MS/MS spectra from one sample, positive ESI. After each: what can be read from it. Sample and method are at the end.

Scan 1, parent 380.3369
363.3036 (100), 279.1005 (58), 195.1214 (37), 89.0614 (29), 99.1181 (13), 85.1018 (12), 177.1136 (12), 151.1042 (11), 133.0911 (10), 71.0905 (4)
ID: Ion formula probably C20H46NO5+. Much of the strong signal is not assigned to this ion. Retention 32.6 min.

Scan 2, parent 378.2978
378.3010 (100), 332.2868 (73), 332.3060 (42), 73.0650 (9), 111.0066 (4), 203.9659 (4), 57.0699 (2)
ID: Ion formula probably C21H41NNaO3+. This ion alone may not settle the call. Retention 33.3 min.

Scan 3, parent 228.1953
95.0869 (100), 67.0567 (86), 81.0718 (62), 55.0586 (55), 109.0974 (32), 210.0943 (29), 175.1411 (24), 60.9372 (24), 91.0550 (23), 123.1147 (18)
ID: The ion is C13H26NO2+. This scan alone may not settle the call. Much of the strong signal is not assigned to this ion. Retention 34.4 min.

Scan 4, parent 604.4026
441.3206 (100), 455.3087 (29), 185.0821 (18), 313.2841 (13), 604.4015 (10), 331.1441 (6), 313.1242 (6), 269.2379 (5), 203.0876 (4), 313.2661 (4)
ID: Ion formula probably C31H58NO10+. This scan alone may not settle the call. Retention 34.3 min.
Peaks:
604.4015 C31H58NO10+ (precursor)
441.3206 C25H45O6+
185.0821 C9H13O4+

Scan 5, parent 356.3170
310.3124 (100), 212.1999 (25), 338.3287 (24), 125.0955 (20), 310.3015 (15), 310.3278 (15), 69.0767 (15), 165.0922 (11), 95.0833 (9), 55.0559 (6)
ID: [M+H]+ of C21H41NO3; a weak lead is N-Hexadecyl-hydroxyproline, CCCCCCCCCCCCCCCCN1CC(O)CC1C(=O)O or something close to it. Retention 33.4 min.
Peaks:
310.3124 C20H40NO+ (CH2O2 lost)
212.1999 C13H26NO+
165.0922 C10H13O2+
125.0955 C8H13O+
Structure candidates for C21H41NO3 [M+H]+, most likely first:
N-Hexadecyl-hydroxyproline, CCCCCCCCCCCCCCCCN1CC(O)CC1C(=O)O, p=57%
something else, p=43%

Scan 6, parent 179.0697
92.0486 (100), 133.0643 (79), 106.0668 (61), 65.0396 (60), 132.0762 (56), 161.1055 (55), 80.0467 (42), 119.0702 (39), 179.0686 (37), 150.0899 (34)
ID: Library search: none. Formula: undetermined. Mass differences fit CH2O2 to 133.0643. Small ions: 65.0396 C5H5+. Retention 33.4 min.

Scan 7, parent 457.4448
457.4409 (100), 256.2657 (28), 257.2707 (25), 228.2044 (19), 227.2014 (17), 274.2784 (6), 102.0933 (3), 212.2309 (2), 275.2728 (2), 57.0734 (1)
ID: Ion formula probably C28H58NO3+. The selected precursor is its M+1 isotope peak. Retention 33.2 min.

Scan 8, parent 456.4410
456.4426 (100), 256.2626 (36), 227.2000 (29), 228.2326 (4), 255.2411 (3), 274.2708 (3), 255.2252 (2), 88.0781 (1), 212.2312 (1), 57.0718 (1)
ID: Ion formula probably C28H58NO3+. Retention 33.3 min.
Peaks:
456.4426 C28H58NO3+ (precursor)
256.2626 C16H34NO+
228.2326 C14H30NO+
227.2000 C14H27O2+

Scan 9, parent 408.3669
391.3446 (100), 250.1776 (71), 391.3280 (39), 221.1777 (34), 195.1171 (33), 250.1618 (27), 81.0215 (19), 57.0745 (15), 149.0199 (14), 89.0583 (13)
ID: The ion is C22H50NO5+. This scan alone may not settle the call. Retention 34.4 min.

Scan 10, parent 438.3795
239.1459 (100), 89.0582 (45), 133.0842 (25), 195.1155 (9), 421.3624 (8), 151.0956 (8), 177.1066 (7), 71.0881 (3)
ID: The ion is C23H52NO6+. This scan alone may not settle the call. Much of the strong signal is not assigned to this ion. Retention 33.1 min.

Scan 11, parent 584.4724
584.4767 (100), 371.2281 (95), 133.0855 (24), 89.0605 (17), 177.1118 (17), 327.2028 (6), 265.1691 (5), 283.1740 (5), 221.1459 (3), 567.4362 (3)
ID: Likely formula C30H62O9 ([M+NH4]+, ion C30H66NO9+). Retention 33.9 min.
Peaks:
584.4767 C30H66NO9+ (precursor)
371.2281 C16H35O9+
327.2028 C14H31O8+
283.1740 C12H27O7+
177.1118 C8H17O4+
133.0855 C6H13O3+
89.0605 C4H9O2+
Structure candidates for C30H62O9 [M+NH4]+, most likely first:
CCCCCCCCCCCCCCOCCOCCOCCOCCOCCOCCOCCOCCO, p=43%
CCCCCCCCCCCCC(C)OCCOCCOCCOCCOCCOCCOCCOCCO (in silico), p=5%
something else, p=52%

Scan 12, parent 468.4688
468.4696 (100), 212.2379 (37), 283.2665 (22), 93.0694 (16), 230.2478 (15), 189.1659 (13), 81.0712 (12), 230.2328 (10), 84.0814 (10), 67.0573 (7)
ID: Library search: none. Formula: undetermined. Small ions: 93.0694 C7H9+, 84.0814 C5H10N+. Often a marker: 84.0814 (lysine or pipecolate immonium); isomers are possible. Retention 34.3 min.

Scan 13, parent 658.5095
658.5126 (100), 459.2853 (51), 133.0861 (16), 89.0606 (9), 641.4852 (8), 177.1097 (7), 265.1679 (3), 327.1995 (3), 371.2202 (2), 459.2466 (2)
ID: Ion formula probably C33H72NO11+. Retention 32.9 min.

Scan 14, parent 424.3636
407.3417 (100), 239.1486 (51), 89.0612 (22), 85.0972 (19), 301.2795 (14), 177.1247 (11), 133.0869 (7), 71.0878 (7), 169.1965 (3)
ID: The ion is C22H50NO6+. This scan alone may not settle the call. Retention 32.6 min.

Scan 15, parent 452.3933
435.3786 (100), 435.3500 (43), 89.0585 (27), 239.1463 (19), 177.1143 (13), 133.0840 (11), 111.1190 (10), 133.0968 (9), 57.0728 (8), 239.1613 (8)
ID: The ion is C24H54NO6+. This scan alone may not settle the call. Much of the strong signal is not assigned to this ion. Retention 34.3 min.

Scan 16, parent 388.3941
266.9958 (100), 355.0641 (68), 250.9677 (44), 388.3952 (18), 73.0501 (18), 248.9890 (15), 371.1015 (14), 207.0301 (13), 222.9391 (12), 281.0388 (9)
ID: Ion formula probably C27H50N+. Much of the strong signal is not assigned to this ion. Retention 33.2 min.

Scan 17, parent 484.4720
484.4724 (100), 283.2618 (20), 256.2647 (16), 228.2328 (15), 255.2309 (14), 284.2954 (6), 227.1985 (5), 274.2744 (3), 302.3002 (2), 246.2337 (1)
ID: Ion formula probably C30H62NO3+. Retention 33.9 min.
Peaks:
484.4724 C30H62NO3+ (precursor)
284.2954 C18H38NO+
283.2618 C18H35O2+
274.2744 C16H36NO2+
256.2647 C16H34NO+
255.2309 C16H31O2+
228.2328 C14H30NO+

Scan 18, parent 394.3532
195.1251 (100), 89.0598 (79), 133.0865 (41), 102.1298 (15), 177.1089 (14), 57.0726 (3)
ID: Likely formula C21H44O5 ([M+NH4]+, ion C21H48NO5+). Retention 33.3 min.

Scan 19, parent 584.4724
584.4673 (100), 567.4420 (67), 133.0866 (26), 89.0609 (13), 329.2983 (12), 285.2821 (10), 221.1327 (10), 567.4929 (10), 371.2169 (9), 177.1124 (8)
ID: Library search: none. Formula: undetermined. Small ions: 133.0866 C6H13O3+, 89.0609 C4H9O2+. Often a marker: 133.0866 (polyethylene glycol unit), 89.0609 (polyethylene glycol unit); isomers are possible. Retention 34.2 min.

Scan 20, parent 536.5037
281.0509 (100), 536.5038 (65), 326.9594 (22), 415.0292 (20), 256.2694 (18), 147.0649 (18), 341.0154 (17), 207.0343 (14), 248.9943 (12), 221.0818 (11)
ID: Likely siloxane background ion. Retention 34.1 min.

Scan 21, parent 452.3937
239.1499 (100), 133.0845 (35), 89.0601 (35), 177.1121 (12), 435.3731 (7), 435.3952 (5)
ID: Likely CCCCCCCCCCCCCCOCCOCCOCCOCCOCCO or a close isomer (C24H50O6, [M+NH4]+). Likely class: Organooxygen compounds. Retention 34.0 min.
Peaks:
239.1499 C10H23O6+
Structure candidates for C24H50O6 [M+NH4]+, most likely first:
CCCCCCCCCCCCCCOCCOCCOCCOCCOCCO, p=74%
something else, p=26%

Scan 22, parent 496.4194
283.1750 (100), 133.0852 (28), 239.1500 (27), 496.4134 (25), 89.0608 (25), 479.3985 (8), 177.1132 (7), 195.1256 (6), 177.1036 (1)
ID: Likely formula C26H54O7 ([M+NH4]+, ion C26H58NO7+). Likely class: Organooxygen compounds. Retention 34.1 min.
Peaks:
283.1750 C12H27O7+
239.1500 C10H23O6+
Structure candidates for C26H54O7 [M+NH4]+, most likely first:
3,6,9,12,15,18-Hexaoxadotriacontan-1-ol, CCCCCCCCCCCCCCOCCOCCOCCOCCOCCOCCO, p=30%
CCCCCCCCCCCCC(C)OCCOCCOCCOCCOCCOCCO (in silico), p=7%
something else, p=63%

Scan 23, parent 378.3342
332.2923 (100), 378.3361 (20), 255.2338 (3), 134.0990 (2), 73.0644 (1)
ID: Likely formula C22H45NO2 ([M+Na]+, ion C22H45NNaO2+). This ion alone may not settle the call. Retention 33.4 min.
Peaks:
378.3361 C22H45NNaO2+ (precursor)
332.2923 C20H39NNaO+ (C2H6O lost)

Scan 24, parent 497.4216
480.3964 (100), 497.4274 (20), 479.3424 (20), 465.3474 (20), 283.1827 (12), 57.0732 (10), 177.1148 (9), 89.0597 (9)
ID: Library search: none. Tentative formulas, best first: C31H53N4O+ (score 0.71, explains 52%); C28H57N4OS+ (score 0.09, explains 52%). The first would be C31H52N4O as [M+H]+. Assuming C31H53N4O+: fragment formulas: 480.3964 C31H50N3O+, 283.1827 C18H23N2O+. Mass differences fit NH3 to 480.3964. Retention 34.3 min.

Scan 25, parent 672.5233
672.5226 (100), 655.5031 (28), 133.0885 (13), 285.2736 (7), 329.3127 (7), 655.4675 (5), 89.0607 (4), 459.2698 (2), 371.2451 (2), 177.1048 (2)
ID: Ion formula probably C34H74NO11+. Retention 34.2 min.
Peaks:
672.5226 C34H74NO11+ (precursor)
655.5031 C34H71O11+ (NH3 lost)
89.0607 C4H9O2+

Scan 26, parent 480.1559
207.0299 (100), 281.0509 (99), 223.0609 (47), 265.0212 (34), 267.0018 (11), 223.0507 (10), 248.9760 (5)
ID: Likely siloxane background ion. Retention 32.9 min.

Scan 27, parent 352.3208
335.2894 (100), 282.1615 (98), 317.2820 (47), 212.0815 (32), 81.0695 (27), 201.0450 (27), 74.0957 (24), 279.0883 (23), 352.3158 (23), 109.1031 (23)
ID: Ion formula probably C22H42NO2+. Retention 32.9 min.

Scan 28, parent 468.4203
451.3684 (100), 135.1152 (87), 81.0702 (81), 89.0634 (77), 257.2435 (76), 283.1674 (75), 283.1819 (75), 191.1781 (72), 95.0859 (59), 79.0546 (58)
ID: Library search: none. Formula: undetermined. Small ions: 95.0859 C7H11+, 81.0702 C6H9+, 79.0546 C6H7+. Retention 32.8 min.

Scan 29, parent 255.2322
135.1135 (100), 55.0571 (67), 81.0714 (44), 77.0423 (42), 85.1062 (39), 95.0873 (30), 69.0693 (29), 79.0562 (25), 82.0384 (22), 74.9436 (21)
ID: The ion is C16H31O2+. Much of the strong signal is not assigned to this ion. Retention 33.7 min.

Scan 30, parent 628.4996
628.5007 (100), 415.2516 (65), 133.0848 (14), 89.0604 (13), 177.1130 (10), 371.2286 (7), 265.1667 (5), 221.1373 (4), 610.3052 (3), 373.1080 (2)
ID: Likely formula C32H66O10 ([M+NH4]+, ion C32H70NO10+). This scan alone may not settle the call. Retention 33.8 min.
Peaks:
628.5007 C32H70NO10+ (precursor)
415.2516 C18H39O10+
371.2286 C16H35O9+
221.1373 C10H21O5+
177.1130 C8H17O4+
133.0848 C6H13O3+
89.0604 C4H9O2+
Structure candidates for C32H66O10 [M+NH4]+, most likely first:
CCCCCCCCCCCCCCOCCOCCOCCOCCOCCOCCOCCOCCOCCO, p=31%
CCCCCCCCCCCCC(C)OCCOCCOCCOCCOCCOCCOCCOCCOCCO (in silico), p=3%
something else, p=66%

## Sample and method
Source given for the study: vinegar
MS platform: Agilent 5977B,  TripleTOF5600
Run details: material: commercial vinegar
Study: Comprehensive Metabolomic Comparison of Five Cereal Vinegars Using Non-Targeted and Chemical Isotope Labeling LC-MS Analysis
